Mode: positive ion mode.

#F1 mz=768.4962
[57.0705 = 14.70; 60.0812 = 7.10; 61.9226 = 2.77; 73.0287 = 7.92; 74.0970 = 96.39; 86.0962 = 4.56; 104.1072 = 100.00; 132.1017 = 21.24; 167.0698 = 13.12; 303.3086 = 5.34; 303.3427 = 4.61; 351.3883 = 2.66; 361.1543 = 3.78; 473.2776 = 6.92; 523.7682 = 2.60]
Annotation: Fragments with one fitting formula: 132.1017 C6H14NO2+, 104.1072 C5H14NO+, 73.0287 C3H5O2+, 60.0812 C3H10N+. Often a marker: 104.1072 (choline); isomers are possible. No formula scored well. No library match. Elutes at 6.9 min.

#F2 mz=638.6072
[52.0739 = 4.03; 57.0705 = 13.95 C4H9+; 69.0702 = 4.02 C5H9+; 71.0861 = 7.95 C5H11+; 74.0969 = 27.17; 83.0860 = 4.94 C6H11+; 85.1018 = 4.78 C6H13+; 95.0857 = 6.92 C7H11+; 127.1614 = 3.55; 224.8955 = 12.63; 281.2940 = 10.88; 282.2790 = 29.20 C18H36NO+; 283.2630 = 88.67 C18H35O2+; 309.3259 = 9.50; 310.3088 = 22.18; 311.2935 = 100.00; 392.4535 = 4.70; 426.8992 = 4.62; 436.0717 = 4.61; 461.8181 = 3.93; 522.8542 = 4.39; 537.1312 = 4.34; 565.5652 = 7.74; 638.6070 = 12.54 C40H80NO4+ precursor]
Annotation: Composition C40H80NO4+; not identified further. Elutes at 7.6 min.

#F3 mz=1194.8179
[83.0497 = 11.21 C5H7O+; 107.0493 = 28.86 C7H7O+ hydroxybenzyl; 147.0804 = 3.57; 149.0593 = 15.15 C9H9O2+; 159.0795 = 3.53; 163.1115 = 49.19 C11H15O+; 203.1426 = 6.49 C14H19O+; 205.1219 = 11.23 C13H17O2+; 219.1741 = 100.00 C15H23O+ (*Cc1cc(C(C)(C)C)c(O)c(C(C)(C)C)c1); 224.2112 = 4.80; 259.1696 = 3.96; 261.1829 = 2.99; 415.1757 = 8.48 C23H27O7+; 471.2328 = 3.69; 563.2271 = 64.75; 619.2889 = 33.28; 675.3498 = 32.32; 711.2802 = 4.76; 729.2909 = 8.27 C41H45O12+; 731.4127 = 24.38; 787.4718 = 9.78; 823.3917 = 2.21; 843.5363 = 4.86; 899.5932 = 5.53; 1086.5101 = 2.34]
Annotation: Likely Antioxidant 1010, CC(C)(C)c1cc(CCC(=O)OCC(COC(=O)CCc2cc(C(C)(C)C)c(O)c(C(C)(C)C)c2)(COC(=O)CCc2cc(C(C)(C)C)c(O)c(C(C)(C)C)c2)COC(=O)CCc2cc(C(C)(C)C)c(O)c(C(C)(C)C)c2)cc(C(C)(C)C)c1O (C73H108O12, [M+NH4]+). Elutes at 7.9 min.
Possible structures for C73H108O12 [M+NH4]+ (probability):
85% Antioxidant 1010, CC(C)(C)c1cc(CCC(=O)OCC(COC(=O)CCc2cc(C(C)(C)C)c(O)c(C(C)(C)C)c2)(COC(=O)CCc2cc(C(C)(C)C)c(O)c(C(C)(C)C)c2)COC(=O)CCc2cc(C(C)(C)C)c(O)c(C(C)(C)C)c2)cc(C(C)(C)C)c1O
15% other

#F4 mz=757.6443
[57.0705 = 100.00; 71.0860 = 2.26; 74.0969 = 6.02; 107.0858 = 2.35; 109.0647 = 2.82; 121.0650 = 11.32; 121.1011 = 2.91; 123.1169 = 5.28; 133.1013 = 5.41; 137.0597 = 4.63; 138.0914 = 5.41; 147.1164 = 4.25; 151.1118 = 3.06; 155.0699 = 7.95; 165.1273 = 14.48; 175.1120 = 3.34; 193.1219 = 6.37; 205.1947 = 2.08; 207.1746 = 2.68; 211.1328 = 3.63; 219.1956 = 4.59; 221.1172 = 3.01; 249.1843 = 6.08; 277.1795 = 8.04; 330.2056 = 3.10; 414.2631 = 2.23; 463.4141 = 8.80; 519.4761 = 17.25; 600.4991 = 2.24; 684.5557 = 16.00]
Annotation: Fragments with one fitting formula: 165.1273 C11H17O+, 155.0699 C8H11O3+, 138.0914 C8H12NO+, 133.1013 C10H13+, 123.1169 C9H15+, 121.0650 C8H9O+, 74.0969 C4H12N+. No formula scored well. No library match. Elutes at 7.7 min.

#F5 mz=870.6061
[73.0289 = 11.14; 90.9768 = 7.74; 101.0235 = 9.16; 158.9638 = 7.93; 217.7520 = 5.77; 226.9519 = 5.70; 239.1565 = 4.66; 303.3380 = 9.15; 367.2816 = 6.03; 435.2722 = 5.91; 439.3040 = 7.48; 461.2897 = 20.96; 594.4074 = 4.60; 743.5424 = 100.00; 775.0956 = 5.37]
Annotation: Fragments with one fitting formula: 101.0235 C4H5O3+, 73.0289 C3H5O2+. No formula scored well. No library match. Elutes at 8.0 min.

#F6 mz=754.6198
[57.0705 = 15.58 C4H9+; 60.0814 = 7.99 C3H10N+; 71.0862 = 3.82; 73.0289 = 6.95 C3H5O2+; 74.0970 = 75.54 C4H12N+; 81.0705 = 2.49; 83.0498 = 2.06; 83.0860 = 3.03; 85.1017 = 2.51; 86.0964 = 7.06 C5H12N+; 95.0861 = 3.49; 104.1072 = 100.00 C5H14NO+; 109.1015 = 2.86; 119.0856 = 22.81 C9H11+; 132.1019 = 23.90 C6H14NO2+; 135.0807 = 3.42; 178.1074 = 3.22; 224.8876 = 2.82; 267.2683 = 2.43; 413.3294 = 2.09; 754.6183 = 41.24 C44H84NO8+ precursor]
Annotation: Ion formula probably C44H84NO8+. Elutes at 7.5 min.

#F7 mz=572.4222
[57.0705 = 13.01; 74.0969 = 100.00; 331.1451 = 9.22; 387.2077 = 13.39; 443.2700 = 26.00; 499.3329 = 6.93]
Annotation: Fragments with one fitting formula: 74.0969 C4H12N+. Ranked ion formulas (unconfirmed): C35H59NO3P+ (score 0.16, explains 88%). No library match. Elutes at 6.8 min.

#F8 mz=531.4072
[55.0185 = 4.63 C3H3O+; 55.0549 = 2.33; 57.0705 = 36.25 C4H9+; 58.9956 = 2.88; 69.0704 = 6.56 C5H9+; 71.0861 = 29.42 C5H11+; 73.0289 = 27.29 C3H5O2+; 77.0060 = 7.82 C2H5OS+; 83.0859 = 3.61; 85.1016 = 18.09 C6H13+; 97.1015 = 5.67 C7H13+; 105.0007 = 100.00 C3H5O2S+; 111.1169 = 3.45; 123.0110 = 5.26 C3H7O3S+]
Annotation: [M+H]+ of C30H58O5S; probably CCCCCCCCCCCCOC(=O)CCSCCC(=O)OCCCCCCC(O)CCCCC or a near isomer. Likely class: Carboxylic acids and derivatives. Elutes at 7.5 min.
Possible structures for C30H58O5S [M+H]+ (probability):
30% Didodecyl 3,3'-sulphinylbispropionate, CCCCCCCCCCCCOC(=O)CC[S+]([O-])CCC(=O)OCCCCCCCCCCCC
5% CCCCCCCCCCCCOC(=O)CCSCCC(=O)OCCCCCCC(O)CCCCC
4% CCCCCCCCCCCCOC(=O)CCSCC(O)C(=O)OCCCCCCCCCCCC
3% CC(C)CCCCCCCCCOC(=O)CC[S+]([O-])CCC(=O)OCCCCCCCCCC(C)C (in silico)
3% CCCCCCCCCCCCOC(=O)CCSCCC(=O)OCCCCCCCCCCCCO (in silico)
55% other

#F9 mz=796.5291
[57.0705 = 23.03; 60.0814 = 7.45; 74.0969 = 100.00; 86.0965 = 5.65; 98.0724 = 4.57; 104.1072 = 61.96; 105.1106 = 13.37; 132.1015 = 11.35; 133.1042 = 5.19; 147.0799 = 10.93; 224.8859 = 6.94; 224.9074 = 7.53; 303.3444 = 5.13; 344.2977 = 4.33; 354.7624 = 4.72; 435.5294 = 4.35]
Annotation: Fragments with one fitting formula: 132.1015 C6H14NO2+, 104.1072 C5H14NO+, 86.0965 C5H12N+, 74.0969 C4H12N+. Often a marker: 104.1072 (choline); isomers are possible. No formula scored well. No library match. Elutes at 7.2 min.

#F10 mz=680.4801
[55.0284 = 3.62; 57.0705 = 11.25 C4H9+; 74.0970 = 59.91; 303.3243 = 3.19; 363.1715 = 3.02; 383.1404 = 14.32 C22H24O4P+; 439.2027 = 36.55 C26H32O4P+; 495.2652 = 100.00 C30H40O4P+; 551.2393 = 2.96; 551.3277 = 45.53 C34H48O4P+; 607.3925 = 19.97 C38H56O4P+ (C4H11N lost)]
Annotation: Ion formula probably C42H67NO4P+. Elutes at 6.9 min.

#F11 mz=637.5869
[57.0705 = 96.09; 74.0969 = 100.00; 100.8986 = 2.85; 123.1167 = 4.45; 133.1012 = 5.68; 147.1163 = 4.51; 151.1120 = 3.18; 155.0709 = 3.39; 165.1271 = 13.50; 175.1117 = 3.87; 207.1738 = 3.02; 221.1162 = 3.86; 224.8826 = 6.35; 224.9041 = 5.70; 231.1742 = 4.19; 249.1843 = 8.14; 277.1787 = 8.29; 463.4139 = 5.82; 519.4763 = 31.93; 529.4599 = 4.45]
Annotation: Fragments with one fitting formula: 165.1271 C11H17O+, 133.1012 C10H13+, 74.0969 C4H12N+. No formula scored well. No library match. Elutes at 7.7 min.

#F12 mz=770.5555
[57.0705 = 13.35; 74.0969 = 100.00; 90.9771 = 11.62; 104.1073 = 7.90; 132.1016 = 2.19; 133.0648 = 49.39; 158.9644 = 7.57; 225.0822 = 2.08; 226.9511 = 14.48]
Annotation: Fragments with one fitting formula: 104.1073 C5H14NO+, 74.0969 C4H12N+. No formula scored well. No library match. Elutes at 7.5 min.

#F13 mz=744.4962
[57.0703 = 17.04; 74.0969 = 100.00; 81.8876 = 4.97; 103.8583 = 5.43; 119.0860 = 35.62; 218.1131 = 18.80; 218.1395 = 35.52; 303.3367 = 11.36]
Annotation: Fragments with one fitting formula: 119.0860 C9H11+, 57.0703 C4H9+. No formula scored well. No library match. Elutes at 7.8 min.

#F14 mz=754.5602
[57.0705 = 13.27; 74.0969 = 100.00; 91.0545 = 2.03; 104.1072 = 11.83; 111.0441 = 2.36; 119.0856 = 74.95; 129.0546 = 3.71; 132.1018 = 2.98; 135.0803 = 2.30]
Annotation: Ranked ion formulas (unconfirmed): C46H76NO7+ (score 0.75, explains 87%). If right, neutral C46H75NO7, [M+H]+. Under C46H76NO7+: fragments: 119.0856 C9H11+, 104.1072 C5H14NO+, 74.0969 C4H12N+, 57.0705 C4H9+. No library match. Elutes at 7.6 min.

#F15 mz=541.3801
[53.9230 = 4.38; 57.0704 = 19.97 C4H9+; 89.0599 = 6.00; 103.1066 = 3.37; 185.7895 = 3.74; 207.8380 = 3.37; 317.1284 = 29.47; 345.4251 = 3.78; 373.1928 = 58.84 C22H30O3P+; 429.1910 = 6.99; 429.2546 = 86.04 C26H38O3P+; 485.3174 = 100.00 C30H46O3P+ (C4H8 lost); 541.3808 = 6.55 C34H54O3P+ precursor]
Annotation: Ion formula probably C34H54O3P+. Likely class: Benzene and substituted derivatives. Elutes at 7.1 min.

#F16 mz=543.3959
[57.0705 = 17.38 C4H9+; 135.0025 = 3.26; 281.1662 = 2.07; 303.3376 = 2.38; 319.1452 = 47.31 C18H24O3P+; 375.2077 = 54.98 C22H32O3P+; 431.2704 = 100.00 C26H40O3P+; 487.3328 = 16.94 C30H48O3P+ (C4H8 lost)]
Annotation: Ion formula probably C34H56O3P+. Likely class: Benzene and substituted derivatives. Elutes at 7.6 min.

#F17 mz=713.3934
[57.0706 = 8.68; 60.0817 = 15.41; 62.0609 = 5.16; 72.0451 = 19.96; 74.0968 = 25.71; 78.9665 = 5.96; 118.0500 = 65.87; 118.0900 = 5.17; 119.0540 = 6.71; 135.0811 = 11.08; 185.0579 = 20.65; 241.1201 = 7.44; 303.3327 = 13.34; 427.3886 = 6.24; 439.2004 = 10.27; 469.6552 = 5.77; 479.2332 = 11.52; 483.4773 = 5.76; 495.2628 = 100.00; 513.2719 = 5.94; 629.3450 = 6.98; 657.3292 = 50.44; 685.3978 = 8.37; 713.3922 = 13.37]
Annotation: Fragments with one fitting formula: 118.0500 C4H8NO3+, 74.0968 C4H12N+. No formula scored well. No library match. Elutes at 7.1 min.

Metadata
Source: Bacillus subtilis
MS platform: Q Exactive HF
Preparation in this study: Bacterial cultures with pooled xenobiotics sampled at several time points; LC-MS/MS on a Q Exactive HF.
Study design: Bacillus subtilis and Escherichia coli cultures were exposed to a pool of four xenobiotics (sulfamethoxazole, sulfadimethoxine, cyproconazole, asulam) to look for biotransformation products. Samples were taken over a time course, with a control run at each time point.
Run details: method: Q Exactive HF; time: time point 0
Project: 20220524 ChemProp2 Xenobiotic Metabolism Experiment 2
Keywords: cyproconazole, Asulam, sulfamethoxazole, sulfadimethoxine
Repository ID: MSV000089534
